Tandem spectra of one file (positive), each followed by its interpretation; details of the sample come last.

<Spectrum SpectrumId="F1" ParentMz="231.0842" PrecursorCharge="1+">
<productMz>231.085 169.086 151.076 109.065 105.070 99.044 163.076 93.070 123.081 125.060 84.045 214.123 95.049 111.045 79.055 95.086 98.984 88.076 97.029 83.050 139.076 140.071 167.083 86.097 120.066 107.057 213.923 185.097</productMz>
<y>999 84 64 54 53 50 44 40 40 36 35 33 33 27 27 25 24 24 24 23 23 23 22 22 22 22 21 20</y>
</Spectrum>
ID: Small ions: 140.071 C7H10NO2+, 120.066 C4H10NO3+, 105.070 C8H9+, 95.049 C6H7O+, 93.070 C7H9+, 88.076 C4H10NO+, 84.045 C4H6NO+, 79.055 C6H7+. No formula scored well. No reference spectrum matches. Observed at 63 s.

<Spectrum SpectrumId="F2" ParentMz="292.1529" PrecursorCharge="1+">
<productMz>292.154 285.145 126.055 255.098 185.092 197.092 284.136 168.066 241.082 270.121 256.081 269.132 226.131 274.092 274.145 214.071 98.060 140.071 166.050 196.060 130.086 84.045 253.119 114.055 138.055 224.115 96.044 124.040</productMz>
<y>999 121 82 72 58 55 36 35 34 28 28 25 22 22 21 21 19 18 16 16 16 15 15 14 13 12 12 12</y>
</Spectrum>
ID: Small ions: 168.066 C8H10NO3+, 140.071 C7H10NO2+, 138.055 C7H8NO2+, 130.086 C6H12NO2+, 126.055 C6H8NO2+, 124.040 C6H6NO2+, 114.055 C5H8NO2+, 98.060 C5H8NO+, 96.044 C5H6NO+, 84.045 C4H6NO+. No formula scored well. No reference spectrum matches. Observed at 65 s.

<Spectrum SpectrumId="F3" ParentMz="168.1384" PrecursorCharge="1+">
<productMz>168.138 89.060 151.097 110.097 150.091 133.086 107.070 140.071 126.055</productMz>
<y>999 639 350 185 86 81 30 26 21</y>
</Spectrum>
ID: Tentative composition C10H18NO+. Observed at 70 s.

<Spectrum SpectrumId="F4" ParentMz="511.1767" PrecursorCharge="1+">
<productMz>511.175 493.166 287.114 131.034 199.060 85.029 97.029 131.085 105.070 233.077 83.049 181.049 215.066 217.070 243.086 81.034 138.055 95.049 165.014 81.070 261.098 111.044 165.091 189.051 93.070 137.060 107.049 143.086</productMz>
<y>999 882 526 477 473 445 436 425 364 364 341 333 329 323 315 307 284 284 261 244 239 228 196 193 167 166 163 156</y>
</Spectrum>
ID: Neutral losses: H2O to 493.166. Small ions: 143.086 C11H11+, 138.055 C7H8NO2+, 131.085 C10H11+, 131.034 C5H7O4+, 111.044 C6H7O2+, 107.049 C7H7O+, 105.070 C8H9+, 97.029 C5H5O2+, 95.049 C6H7O+, 93.070 C7H9+, 85.029 C4H5O2+, 83.049 C5H7O+, 81.070 C6H9+, 81.034 C5H5O+. No formula scored well. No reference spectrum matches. Observed at 70 s.

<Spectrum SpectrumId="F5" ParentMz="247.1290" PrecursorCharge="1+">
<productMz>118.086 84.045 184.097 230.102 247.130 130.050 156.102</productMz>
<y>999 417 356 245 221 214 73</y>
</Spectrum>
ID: [M+H]+ of C10H18N2O5, probably gamma-glutamylvaline, CC(C)C(NC(=O)CCC(N)C(=O)O)C(=O)O. Likely class: Carboxylic acids and derivatives. Estimated probability 0.72. Observed at 82 s.
Chance of each structure for C10H18N2O5 [M+H]+: gamma-glutamylvaline, CC(C)C(NC(=O)CCC(N)C(=O)O)C(=O)O (0.72) | 2-amino-5-[[(1S)-1-carboxybutyl]amino]-5-oxopentanoic acid, CCCC(NC(=O)CCC(N)C(=O)O)C(=O)O (0.08) | other (0.20)
Assigned peaks: 84.045 C4H6NO+ (loss of C6H13NO4) | 118.086 C5H12NO2+ from *NC(C(=O)O)C(C)C | 130.050 C5H8NO3+ from *C(=O)CCC(N)C(=O)O | 156.102 C8H14NO2+ (loss of C2H5NO3) | 184.097 C9H14NO3+ (loss of CH5NO2) | 230.102 C10H16NO5+ (loss of NH3) | 247.130 C10H19N2O5+ (precursor)

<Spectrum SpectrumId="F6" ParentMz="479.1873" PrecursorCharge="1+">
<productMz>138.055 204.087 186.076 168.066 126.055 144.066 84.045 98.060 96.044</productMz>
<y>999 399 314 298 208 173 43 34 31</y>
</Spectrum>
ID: [M+H-H2O]+ of C19H32N2O13; probably (NAG)(NAM)-None, CC(=O)NC1C(OC2C(CO)OC(O)C(NC(C)=O)C2OC(C)C(=O)O)OC(CO)C(O)C1O or a near isomer. Estimated probability 0.82. Observed at 97 s.
Chance of each structure: (NAG)(NAM)-None, CC(=O)NC1C(OC2C(CO)OC(O)C(NC(C)=O)C2OC(C)C(=O)O)OC(CO)C(O)C1O as [M+H-H2O]+ (0.38) | (NAG)(anNAM)-None, CC(=O)NC1C(OC2C3COC(O3)C(NC(C)=O)C2OC(C)C(=O)O)OC(CO)C(O)C1O as [M+H]+ (0.07) | beta-MurNAc-(1->4)-GlcpNAc, CC(=O)NC1C(O)OC(CO)C(OC2OC(CO)C(O)C(OC(C)C(=O)O)C2NC(C)=O)C1O as [M+H-H2O]+ (0.07) | CC(=O)NC1C(OC(=O)C(C)OC2C(O)C(CO)OC(O)C2NC(C)=O)OC(CO)C(O)C1O as [M+H-H2O]+ (0.03) | other (0.45)
Assigned peaks: 84.045 C4H6NO+ | 126.055 C6H8NO2+ | 138.055 C7H8NO2+ | 144.066 C6H10NO3+ | 168.066 C8H10NO3+ | 186.076 C8H12NO4+ | 204.087 C8H14NO5+

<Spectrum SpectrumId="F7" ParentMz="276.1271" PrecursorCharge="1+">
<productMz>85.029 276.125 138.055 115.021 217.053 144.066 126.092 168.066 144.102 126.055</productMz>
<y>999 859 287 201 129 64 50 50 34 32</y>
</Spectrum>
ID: Tentative composition C12H22NO4S+. Estimated probability 0.88. Observed at 106 s.
Assigned peaks: 85.029 C4H5O2+ (loss of C8H17NO2S) | 115.021 C5H7OS+ (loss of C7H15NO3) | 126.092 C7H12NO+ (loss of C5H10O3S) | 138.055 C7H8NO2+ (loss of C5H14O2S) | 144.066 C6H10NO3+ (loss of C6H12OS) | 168.066 C8H10NO3+ (loss of C4H12OS) | 217.053 C9H13O4S+ (loss of C3H9N) | 276.125 C12H22NO4S+ (precursor)

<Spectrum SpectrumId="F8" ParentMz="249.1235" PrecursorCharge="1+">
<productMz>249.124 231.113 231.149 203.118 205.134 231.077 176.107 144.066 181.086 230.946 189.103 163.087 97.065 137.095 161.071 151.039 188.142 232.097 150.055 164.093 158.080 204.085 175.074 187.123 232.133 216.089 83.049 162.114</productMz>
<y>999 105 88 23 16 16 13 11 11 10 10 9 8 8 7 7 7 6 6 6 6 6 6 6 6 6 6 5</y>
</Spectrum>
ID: Tentative composition C13H17N2O3+. The call may need more than this one scan. Estimated probability 0.81. Observed at 109 s.
Assigned peaks: 83.049 C5H7O+ (loss of C8H10N2O2) | 97.065 C6H9O+ (loss of C7H8N2O2) | 137.095 C9H13O+ (loss of C4H4N2O2) | 144.066 C6H10NO3+ (loss of C7H7N) | 150.055 C8H8NO2+ (loss of C5H9NO) | 151.039 C8H7O3+ (loss of C5H10N2) | 161.071 C9H9N2O+ (loss of C4H8O2) | 163.087 C9H11N2O+ (loss of C4H6O2) | 176.107 C11H14NO+ (loss of C2H3NO2) | 181.086 C10H13O3+ (loss of C3H4N2) | 187.123 C12H15N2+ (loss of CH2O3) | 189.103 C11H13N2O+ (loss of C2H4O2) | 203.118 C12H15N2O+ (loss of CH2O2) | 205.134 C12H17N2O+ (loss of CO2) | 231.113 C13H15N2O2+ (loss of H2O) | 232.097 C13H14NO3+ (loss of NH3) | 249.124 C13H17N2O3+ (precursor)

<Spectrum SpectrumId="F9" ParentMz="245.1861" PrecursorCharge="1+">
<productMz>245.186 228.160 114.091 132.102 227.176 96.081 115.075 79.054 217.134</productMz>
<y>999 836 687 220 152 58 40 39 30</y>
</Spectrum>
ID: [M+H]+ of C12H24N2O3, probably N-(6-aminohexanoyl)-6-aminohexanoic acid, NCCCCCC(=O)NCCCCCC(=O)O. Likely class: Fatty Acyls. Estimated probability 0.74. Observed at 112 s.
Chance of each structure for C12H24N2O3 [M+H]+: N-(6-aminohexanoyl)-6-aminohexanoic acid, NCCCCCC(=O)NCCCCCC(=O)O (0.74) | other (0.26)
Assigned peaks: 79.054 C6H7+ (loss of C6H18N2O3) | 96.081 C6H10N+ (loss of C6H15NO3) | 114.091 C6H12NO+ from *C(=O)CCCCCN | 115.075 C6H11O2+ from *CCCCCC(=O)O | 132.102 C6H14NO2+ from *NCCCCCC(=O)O | 227.176 C12H23N2O2+ (loss of H2O) | 228.160 C12H22NO3+ (loss of NH3) | 245.186 C12H25N2O3+ (precursor)

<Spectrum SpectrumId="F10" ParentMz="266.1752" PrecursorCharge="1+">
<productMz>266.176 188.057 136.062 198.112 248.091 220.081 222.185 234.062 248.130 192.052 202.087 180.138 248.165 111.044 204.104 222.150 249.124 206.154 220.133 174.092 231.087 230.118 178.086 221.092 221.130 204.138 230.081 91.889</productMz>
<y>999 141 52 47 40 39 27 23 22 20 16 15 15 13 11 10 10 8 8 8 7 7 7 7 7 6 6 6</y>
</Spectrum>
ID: Tentative composition C15H24NO3+. The call may need more than this one scan. Observed at 115 s.

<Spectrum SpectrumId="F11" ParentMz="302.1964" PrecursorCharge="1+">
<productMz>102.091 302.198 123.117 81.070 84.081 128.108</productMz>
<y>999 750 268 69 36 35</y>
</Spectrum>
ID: Tentative formulas, best first: C15H28NO5+ 0.89. Top candidate: [M+H]+ of C15H27NO5. Under C15H28NO5+: assigned ions: 123.117 C9H15+, 102.091 C5H12NO+, 81.070 C6H9+. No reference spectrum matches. Observed at 117 s.

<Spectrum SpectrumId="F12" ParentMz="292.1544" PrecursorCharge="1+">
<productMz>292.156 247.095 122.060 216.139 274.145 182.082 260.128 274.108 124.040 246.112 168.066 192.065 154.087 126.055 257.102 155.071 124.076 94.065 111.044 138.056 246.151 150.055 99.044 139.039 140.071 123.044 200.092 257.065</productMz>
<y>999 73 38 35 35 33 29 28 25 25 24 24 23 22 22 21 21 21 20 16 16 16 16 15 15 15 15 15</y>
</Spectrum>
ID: The ion is C16H22NO4+. Estimated probability 0.96. Observed at 152 s.
Assigned peaks: 94.065 C6H8N+ (loss of C10H14O4) | 99.044 C5H7O2+ (loss of C11H15NO2) | 111.044 C6H7O2+ (loss of C10H15NO2) | 122.060 C7H8NO+ (loss of C9H14O3) | 123.044 C7H7O2+ (loss of C9H15NO2) | 124.040 C6H6NO2+ (loss of C10H16O2) | 124.076 C7H10NO+ (loss of C9H12O3) | 126.055 C6H8NO2+ (loss of C10H14O2) | 138.056 C7H8NO2+ (loss of C9H14O2) | 139.039 C7H7O3+ (loss of C9H15NO) | 140.071 C7H10NO2+ (loss of C9H12O2) | 150.055 C8H8NO2+ (loss of C8H14O2) | 154.087 C8H12NO2+ (loss of C8H10O2) | 155.071 C8H11O3+ (loss of C8H11NO) | 168.066 C8H10NO3+ (loss of C8H12O) | 182.082 C9H12NO3+ (loss of C7H10O) | 192.065 C10H10NO3+ (loss of C6H12O) | 200.092 C9H14NO4+ (loss of C7H8) | 216.139 C14H18NO+ (loss of C2H4O3) | 246.112 C14H16NO3+ (loss of C2H6O) | 260.128 C15H18NO3+ (loss of CH4O) | 274.145 C16H20NO3+ (loss of H2O) | 292.156 C16H22NO4+ (precursor)

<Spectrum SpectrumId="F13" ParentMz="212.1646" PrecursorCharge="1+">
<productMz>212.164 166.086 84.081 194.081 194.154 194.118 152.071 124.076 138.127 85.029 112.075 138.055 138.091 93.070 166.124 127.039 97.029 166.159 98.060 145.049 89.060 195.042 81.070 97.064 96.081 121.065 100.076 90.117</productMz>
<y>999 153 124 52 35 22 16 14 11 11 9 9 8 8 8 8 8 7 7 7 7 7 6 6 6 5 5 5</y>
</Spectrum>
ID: Likely formula C12H21NO2 ([M+H]+, ion C12H22NO2+). Observed at 164 s.

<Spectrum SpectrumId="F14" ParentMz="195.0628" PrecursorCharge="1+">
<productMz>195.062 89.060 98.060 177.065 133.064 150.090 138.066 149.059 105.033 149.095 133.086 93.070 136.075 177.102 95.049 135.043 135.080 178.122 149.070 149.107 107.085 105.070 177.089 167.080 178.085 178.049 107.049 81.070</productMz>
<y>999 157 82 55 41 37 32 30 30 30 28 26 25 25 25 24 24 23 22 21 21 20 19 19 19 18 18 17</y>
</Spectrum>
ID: Likely formula C8H12O4 ([M+Na]+, ion C8H12NaO4+). Observed at 166 s.

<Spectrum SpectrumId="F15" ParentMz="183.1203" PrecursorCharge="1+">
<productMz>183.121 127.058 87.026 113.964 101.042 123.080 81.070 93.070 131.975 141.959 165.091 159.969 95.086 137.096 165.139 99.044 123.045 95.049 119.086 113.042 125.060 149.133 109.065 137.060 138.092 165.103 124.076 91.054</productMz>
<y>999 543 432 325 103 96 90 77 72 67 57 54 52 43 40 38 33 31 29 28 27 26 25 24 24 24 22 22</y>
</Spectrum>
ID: Tentative composition C11H19S+. Estimated probability 0.76. Observed at 167 s.
Assigned peaks: 81.070 C6H9+ (loss of C5H10S) | 87.026 C4H7S+ (loss of C7H12) | 91.054 C7H7+ (loss of C4H12S) | 93.070 C7H9+ (loss of C4H10S) | 95.086 C7H11+ (loss of C4H8S) | 101.042 C5H9S+ (loss of C6H10) | 113.042 C6H9S+ (loss of C5H10) | 119.086 C9H11+ (loss of C2H8S) | 127.058 C7H11S+ (loss of C4H8) | 149.133 C11H17+ (loss of H2S) | 183.121 C11H19S+ (precursor)

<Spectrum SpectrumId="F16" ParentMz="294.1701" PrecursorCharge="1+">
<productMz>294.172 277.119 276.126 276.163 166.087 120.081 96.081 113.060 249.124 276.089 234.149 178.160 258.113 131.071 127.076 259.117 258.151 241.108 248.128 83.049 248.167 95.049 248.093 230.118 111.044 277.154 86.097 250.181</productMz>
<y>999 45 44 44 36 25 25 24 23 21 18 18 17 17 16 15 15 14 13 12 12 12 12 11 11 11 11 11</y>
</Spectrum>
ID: Tentative composition C16H24NO4+. Estimated probability 0.85. Observed at 171 s.
Assigned peaks: 83.049 C5H7O+ | 86.097 C5H12N+ | 95.049 C6H7O+ (loss of C10H17NO3) | 96.081 C6H10N+ (loss of C10H14O4) | 111.044 C6H7O2+ (loss of C10H17NO2) | 113.060 C6H9O2+ (loss of C10H15NO2) | 120.081 C8H10N+ (loss of C8H14O4) | 127.076 C7H11O2+ (loss of C9H13NO2) | 131.071 C6H11O3+ (loss of C10H13NO) | 166.087 C9H12NO2+ (loss of C7H12O2) | 178.160 C12H20N+ (loss of C4H4O4) | 230.118 C14H16NO2+ (loss of C2H8O2) | 234.149 C14H20NO2+ (loss of C2H4O2) | 248.128 C14H18NO3+ (loss of C2H6O) | 250.181 C15H24NO2+ (loss of CO2) | 294.172 C16H24NO4+ (precursor)

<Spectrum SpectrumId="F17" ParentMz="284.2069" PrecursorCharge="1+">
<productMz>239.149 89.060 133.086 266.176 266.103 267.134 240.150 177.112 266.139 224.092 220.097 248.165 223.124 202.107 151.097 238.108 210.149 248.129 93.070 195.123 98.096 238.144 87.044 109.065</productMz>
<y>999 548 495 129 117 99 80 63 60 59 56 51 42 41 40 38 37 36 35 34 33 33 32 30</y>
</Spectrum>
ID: Likely formula C12H26O6 ([M+NH4]+, ion C12H30NO6+). Likely class: Organooxygen compounds. Estimated probability 0.90. Observed at 172 s.
Chance of each structure for C12H26O6 [M+NH4]+: 3,6,9,12,15-Pentaoxaheptadecan-1-ol, CCOCCOCCOCCOCCOCCO (0.41) | other (0.59)
Assigned peaks: 89.060 C4H9O2+ (loss of C8H21NO4) | 133.086 C6H13O3+ (loss of C6H17NO3) | 239.149 C10H23O6+ (loss of C2H7N)

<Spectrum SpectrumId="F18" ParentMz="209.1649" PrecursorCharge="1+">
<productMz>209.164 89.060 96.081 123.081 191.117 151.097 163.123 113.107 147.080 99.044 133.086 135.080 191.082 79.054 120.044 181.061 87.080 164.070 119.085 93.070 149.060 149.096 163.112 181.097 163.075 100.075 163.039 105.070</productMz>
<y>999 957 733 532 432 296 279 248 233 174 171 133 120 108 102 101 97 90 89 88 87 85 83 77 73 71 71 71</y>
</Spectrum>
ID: Tentative composition C12H21N2O+. Observed at 176 s.

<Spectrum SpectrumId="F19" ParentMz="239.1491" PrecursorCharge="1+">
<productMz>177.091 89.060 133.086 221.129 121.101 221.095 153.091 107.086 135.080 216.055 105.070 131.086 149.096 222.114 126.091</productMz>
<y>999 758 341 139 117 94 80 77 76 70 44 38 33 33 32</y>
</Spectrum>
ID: Small ions: 133.086 C6H13O3+, 89.060 C4H9O2+. No formula scored well. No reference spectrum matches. Observed at 180 s.

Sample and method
MS platform: Q Exactive
Preparation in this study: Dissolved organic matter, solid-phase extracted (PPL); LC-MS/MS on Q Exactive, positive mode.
Method: Q Exactive, positive mode, MS2
Material: dissolved organic matter
Study: DOM Interlab-LCMS Lab1
Tags: DOM, Interlab compariso
Accession: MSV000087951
